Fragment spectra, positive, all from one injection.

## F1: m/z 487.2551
487.253 315 C25H35N4O6+ precursor
469.243 231 C25H33N4O5+
333.206 387 C20H29O4+
315.195 549 C20H27O3+
297.185 175 C20H25O2+
279.174 67 C20H23O+
231.138 78 C15H19O2+
217.123 38
213.127 52
201.127 65 C14H17O+
199.112 34
185.096 77 C13H13O+
181.102 29
173.096 28
171.116 33
159.117 31
157.101 31
137.046 999 C5H5N4O+
110.071 35
84.081 32
81.070 30
69.070 30
Annotation: Ion C25H35N4O6+, likely [M+H]+ of C25H34N4O6; structure open. A better scan would help confirm this. (p = 0.75). Elutes at 525 s. CE 32.

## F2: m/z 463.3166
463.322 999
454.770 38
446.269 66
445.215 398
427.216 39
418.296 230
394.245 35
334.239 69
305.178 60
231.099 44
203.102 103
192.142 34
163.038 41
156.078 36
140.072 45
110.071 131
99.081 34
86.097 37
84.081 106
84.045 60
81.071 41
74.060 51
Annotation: Precursor loses CH3NO to 418.296. Low-mass fragments fit 110.071 C5H8N3+, 99.081 C6H11O+, 86.097 C5H12N+, 84.081 C5H10N+, 84.045 C4H6NO+, 74.060 C3H8NO+. Often a marker: 110.071 (histidine immonium), 84.081 (lysine or pipecolate immonium), 84.045 (glutamate or glutamine fragment); isomers are possible. Elutes at 526 s. CE 32.

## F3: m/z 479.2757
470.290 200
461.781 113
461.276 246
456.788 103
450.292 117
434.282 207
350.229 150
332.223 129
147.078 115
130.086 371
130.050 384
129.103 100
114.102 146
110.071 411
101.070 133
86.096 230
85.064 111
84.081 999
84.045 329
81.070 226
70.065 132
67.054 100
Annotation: Low-mass fragments fit 130.086 C6H12NO2+, 130.050 C5H8NO3+, 110.071 C5H8N3+, 84.081 C5H10N+, 84.045 C4H6NO+, 81.070 C6H9+, 70.065 C4H8N+, 67.054 C5H7+. Often a marker: 110.071 (histidine immonium), 84.081 (lysine or pipecolate immonium), 84.045 (glutamate or glutamine fragment); isomers are possible. Elutes at 527 s. CE 32.

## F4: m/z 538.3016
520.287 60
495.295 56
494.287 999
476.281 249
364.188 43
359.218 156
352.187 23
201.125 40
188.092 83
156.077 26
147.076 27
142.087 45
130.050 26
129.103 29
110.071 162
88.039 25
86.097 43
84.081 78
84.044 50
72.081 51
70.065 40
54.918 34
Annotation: Low-mass fragments fit 110.071 C5H8N3+, 84.081 C5H10N+, 84.044 C4H6NO+, 72.081 C4H10N+. Often a marker: 110.071 (histidine immonium); isomers are possible. The spectrum may be mixed. Elutes at 528 s. CE 32.

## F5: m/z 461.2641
452.274 207
444.240 294 C25H34NO6+
443.269 355
416.279 827
334.185 186
332.223 392 C20H30NO3+
297.183 178
279.175 186 C20H23O+
237.164 190 C18H21+
204.139 375 C13H18NO+
155.086 184 C12H11+
131.086 247 C10H11+
130.050 408 C5H8NO3+
129.102 438 C6H13N2O+
110.071 470
101.070 198
86.096 380 C5H12N+
84.081 999 C5H10N+
84.044 619 C4H6NO+
81.070 337 C6H9+
72.081 275 C4H10N+
70.065 175 C4H8N+
Annotation: Ion formula probably C25H37N2O6+. (p = 0.51). Elutes at 528 s. CE 32.

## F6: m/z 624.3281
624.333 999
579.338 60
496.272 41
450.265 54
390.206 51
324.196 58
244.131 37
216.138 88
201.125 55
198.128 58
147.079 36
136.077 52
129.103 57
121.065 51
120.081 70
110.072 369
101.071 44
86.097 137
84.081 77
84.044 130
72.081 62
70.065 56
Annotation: Low-mass fragments fit 129.103 C6H13N2O+, 121.065 C8H9O+, 120.081 C8H10N+, 110.072 C5H8N3+, 101.071 C4H9N2O+, 86.097 C5H12N+, 84.081 C5H10N+, 84.044 C4H6NO+, 72.081 C4H10N+, 70.065 C4H8N+. Often a marker: 120.081 (phenylalanine immonium), 110.072 (histidine immonium), 86.097 (leucine or isoleucine immonium); isomers are possible. Elutes at 528 s. CE 32.

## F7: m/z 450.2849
450.285 999 C25H40NO6+ precursor
432.272 96
404.285 38
386.267 26
334.202 136 C19H28NO4+
288.195 36 C18H26NO2+
274.179 14
208.133 41 C12H18NO2+
207.126 31 C12H17NO2+•
170.081 57 C8H12NO3+
162.128 36 C11H16N+
142.086 15 C7H12NO2+
124.076 27 C7H10NO+
110.071 22
99.080 27 C6H11O+
86.096 16 C5H12N+
84.081 40 C5H10N+
81.070 53 C6H9+
72.080 15 C4H10N+
69.070 13 C5H9+
50.034 14
50.028 26
Annotation: Ion formula probably C25H40NO6+. (p = 0.83). Elutes at 529 s. CE 32.

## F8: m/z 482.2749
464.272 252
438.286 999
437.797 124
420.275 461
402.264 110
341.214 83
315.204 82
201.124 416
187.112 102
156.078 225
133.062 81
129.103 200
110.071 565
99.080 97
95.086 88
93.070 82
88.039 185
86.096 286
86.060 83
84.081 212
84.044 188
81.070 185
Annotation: Precursor loses CO2 to 438.286. Low-mass fragments fit 129.103 C6H13N2O+, 110.071 C5H8N3+, 95.086 C7H11+, 93.070 C7H9+, 88.039 C3H6NO2+, 86.096 C5H12N+, 86.060 C4H8NO+, 84.081 C5H10N+, 84.044 C4H6NO+, 81.070 C6H9+. Often a marker: 110.071 (histidine immonium), 86.096 (leucine or isoleucine immonium), 84.081 (lysine or pipecolate immonium); isomers are possible. Elutes at 529 s. CE 32.

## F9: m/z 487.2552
487.254 517 C25H35N4O6+ precursor
477.804 50
469.245 330 C25H33N4O5+
464.820 112
451.239 67
333.205 385
315.195 546
297.183 164 C18H23N3O+•
279.174 70
231.140 83
217.124 60
201.126 101 C12H15N3+•
185.098 53
137.046 999 C5H5N4O+
114.103 85 C5H12N3+
110.071 217 C5H8N3+
86.097 77 C5H12N+
84.081 146 C5H10N+
84.045 94 C4H6NO+
81.070 93 C6H9+
72.081 67 C4H10N+
69.070 58 C5H9+
Annotation: Ion C25H35N4O6+, likely [M+H]+ of C25H34N4O6; structure open. A better scan would help confirm this. (p = 0.75). Elutes at 529 s. CE 32.

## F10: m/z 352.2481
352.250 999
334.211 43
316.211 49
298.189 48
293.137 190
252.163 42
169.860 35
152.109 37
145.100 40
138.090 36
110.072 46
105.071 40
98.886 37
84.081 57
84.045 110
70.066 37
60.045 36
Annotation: Ion formula C20H34NO4+; adduct and structure open. A better scan would help confirm this. The spectrum may be mixed. Elutes at 530 s. CE 32.

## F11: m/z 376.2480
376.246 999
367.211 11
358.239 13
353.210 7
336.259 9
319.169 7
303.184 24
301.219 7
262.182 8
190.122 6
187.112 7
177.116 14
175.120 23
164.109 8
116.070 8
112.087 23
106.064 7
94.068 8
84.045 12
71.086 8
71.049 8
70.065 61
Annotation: Candidate ion formulas, none certain: C22H34NO4+, score 0.91. If C22H34NO4+: main product ions: 190.122 C12H16NO+, 187.112 C13H15O+, 116.070 C5H10NO2+, 106.064 C7H8N+, 84.045 C4H6NO+, 71.086 C5H11+, 71.049 C4H7O+, 70.065 C4H8N+. The spectrum may be mixed. Elutes at 530 s. CE 32.

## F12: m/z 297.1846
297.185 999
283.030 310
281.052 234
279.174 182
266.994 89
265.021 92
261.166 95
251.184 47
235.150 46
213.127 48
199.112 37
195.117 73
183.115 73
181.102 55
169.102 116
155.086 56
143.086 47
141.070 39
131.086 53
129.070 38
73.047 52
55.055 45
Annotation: Precursor loses H2O to 279.174. Low-mass fragments fit 169.102 C13H13+, 143.086 C11H11+, 141.070 C11H9+, 131.086 C10H11+, 129.070 C10H9+, 55.055 C4H7+. The spectrum may be mixed. Elutes at 530 s. CE 32.

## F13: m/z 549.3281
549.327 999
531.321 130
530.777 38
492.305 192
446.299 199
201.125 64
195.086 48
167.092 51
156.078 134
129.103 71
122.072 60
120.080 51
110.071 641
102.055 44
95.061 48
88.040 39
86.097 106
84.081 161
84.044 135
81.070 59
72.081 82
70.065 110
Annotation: Candidate ion formulas, none certain: C28H45N4O7+, score 0.38. Low-mass fragments fit 129.103 C6H13N2O+, 120.080 C8H10N+, 110.071 C5H8N3+, 102.055 C4H8NO2+, 95.061 C5H7N2+, 88.040 C3H6NO2+, 86.097 C5H12N+, 84.081 C5H10N+, 84.044 C4H6NO+, 81.070 C6H9+, 72.081 C4H10N+, 70.065 C4H8N+. Often a marker: 110.071 (histidine immonium), 86.097 (leucine or isoleucine immonium), 84.081 (lysine or pipecolate immonium); isomers are possible. Elutes at 530 s. CE 32.

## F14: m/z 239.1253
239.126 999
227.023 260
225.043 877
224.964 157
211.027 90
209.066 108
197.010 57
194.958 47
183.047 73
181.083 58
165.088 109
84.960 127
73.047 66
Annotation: Reads as siloxane background ion. (p = 0.95) The spectrum may be mixed. Elutes at 531 s. CE 32.

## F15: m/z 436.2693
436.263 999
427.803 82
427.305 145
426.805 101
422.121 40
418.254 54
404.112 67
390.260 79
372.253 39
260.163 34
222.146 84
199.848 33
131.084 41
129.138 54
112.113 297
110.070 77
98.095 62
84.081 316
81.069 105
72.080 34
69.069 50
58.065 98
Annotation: Low-mass fragments fit 129.138 C7H17N2+, 112.113 C7H14N+, 84.081 C5H10N+, 58.065 C3H8N+. Often a marker: 84.081 (lysine or pipecolate immonium); isomers are possible. The spectrum may be mixed. Elutes at 531 s. CE 32.

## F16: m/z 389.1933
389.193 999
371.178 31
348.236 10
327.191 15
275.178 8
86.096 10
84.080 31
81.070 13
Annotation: Low-mass fragments fit 86.096 C5H12N+, 84.080 C5H10N+, 81.070 C6H9+. Often a marker: 86.096 (leucine or isoleucine immonium), 84.080 (lysine or pipecolate immonium); isomers are possible. Elutes at 531 s. CE 32.

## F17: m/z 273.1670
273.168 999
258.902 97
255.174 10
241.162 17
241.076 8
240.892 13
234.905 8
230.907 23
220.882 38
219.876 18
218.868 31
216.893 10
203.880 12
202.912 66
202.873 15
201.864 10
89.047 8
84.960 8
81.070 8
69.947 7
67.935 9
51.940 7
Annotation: Reads as inorganic or metal-containing ion. (p = 0.80). Elutes at 532 s. CE 32.

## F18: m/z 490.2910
490.290 999 C26H40N3O6+ precursor
480.790 29
472.266 163
446.302 49 C25H40N3O4+
444.285 189 C25H38N3O4+
318.214 92
317.209 30
300.206 72 C18H26N3O+
201.124 40 C9H17N2O3+
156.077 110 C6H10N3O2+
138.049 127
137.046 426
129.101 28 C6H13N2O+
112.086 30 C5H10N3+
110.071 432 C5H8N3+
95.060 42 C5H7N2+
86.096 36 C5H12N+
84.081 60 C5H10N+
83.060 30 C4H7N2+
81.070 39 C6H9+
72.081 61 C4H10N+
70.065 32 C4H8N+
Annotation: Ion formula C26H40N3O6+; adduct and structure open. A better scan would help confirm this. (p = 0.96). Elutes at 532 s. CE 32.
Ranked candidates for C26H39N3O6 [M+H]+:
O=C(CCCCCCC1C(=O)C=CC1C=CC(O)CCCCCO)NC(Cc1cnc[nH]1)C(=O)O (in silico), p=12%
CCCCCC(O)C=CC1C(=O)CC(=O)C1CCCCCCC(=O)NC(Cc1cnc[nH]1)C(=O)O (in silico), p=4%
CCCCCC(O)C=CC1C2CC(OO2)C1CC=CCCCC(=O)NC(Cc1cnc[nH]1)C(=O)O (in silico), p=3%
something else, p=81%

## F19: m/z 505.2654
487.251 999
469.244 582 C25H33N4O5+
451.235 252 C25H31N4O4+
317.212 107 C20H29O3+
299.200 252 C18H25N3O+•
275.202 97 C18H27O2+
201.125 90
153.041 448 C5H5N4O2+
147.117 110 C11H15+
145.101 75 C11H13+
133.102 88 C10H13+
131.085 71 C10H11+
119.085 96 C9H11+
110.072 160 C5H8N3+
107.085 77 C8H11+
105.070 134 C8H9+
95.086 95 C7H11+
93.069 80 C7H9+
91.054 97 C7H7+
84.081 90 C5H10N+
81.070 132 C6H9+
67.054 74 C5H7+
Annotation: Ion C25H37N4O7+, likely [M+H]+ of C25H36N4O7; structure open. (p = 0.80). Elutes at 532 s. CE 32.

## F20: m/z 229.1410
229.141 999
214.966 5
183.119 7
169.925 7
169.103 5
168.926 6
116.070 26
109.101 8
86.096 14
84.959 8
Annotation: Reads as inorganic or metal-containing ion. A better scan would help confirm this. (p = 0.78). Elutes at 533 s. CE 32.

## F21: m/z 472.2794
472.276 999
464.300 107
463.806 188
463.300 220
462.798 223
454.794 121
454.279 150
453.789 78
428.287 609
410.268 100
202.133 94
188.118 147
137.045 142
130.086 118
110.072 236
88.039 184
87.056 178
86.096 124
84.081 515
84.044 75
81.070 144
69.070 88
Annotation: Low-mass fragments fit 130.086 C6H12NO2+, 110.072 C5H8N3+, 88.039 C3H6NO2+, 87.056 C3H7N2O+, 86.096 C5H12N+, 84.081 C5H10N+, 84.044 C4H6NO+, 81.070 C6H9+, 69.070 C5H9+. Often a marker: 110.072 (histidine immonium), 86.096 (leucine or isoleucine immonium), 84.081 (lysine or pipecolate immonium); isomers are possible. The spectrum may be mixed. Elutes at 533 s. CE 32.

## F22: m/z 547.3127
547.313 999 C28H43N4O7+ precursor
529.303 54 C28H41N4O6+
490.293 22
445.281 15
444.286 683 C25H38N3O4+
426.275 50 C25H36N3O3+
222.160 31 C12H20N3O+
213.099 29 C8H13N4O3+
195.087 25
156.078 18
110.071 636 C5H8N3+
93.045 27
84.081 14
83.060 35 C4H7N2+
Annotation: Ion formula C28H43N4O7+; adduct and structure open. A better scan would help confirm this. (p = 0.97). Elutes at 533 s. CE 32.

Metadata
Sample origin: Homo sapiens
MS platform: Thermo Q Exactive HF-X Orbitrap
Preparation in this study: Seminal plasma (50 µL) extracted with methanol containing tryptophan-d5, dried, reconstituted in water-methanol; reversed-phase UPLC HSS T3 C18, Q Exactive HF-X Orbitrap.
Sample metadata: clinical group: low semen quality; birth outcome: Not-live birth; material: seminal plasma; chromatography: Reversed phase; Acquity UPLC HSS T3 C18 (100 x 2.1mm, 1.8um); seminal quality: LSQ
Data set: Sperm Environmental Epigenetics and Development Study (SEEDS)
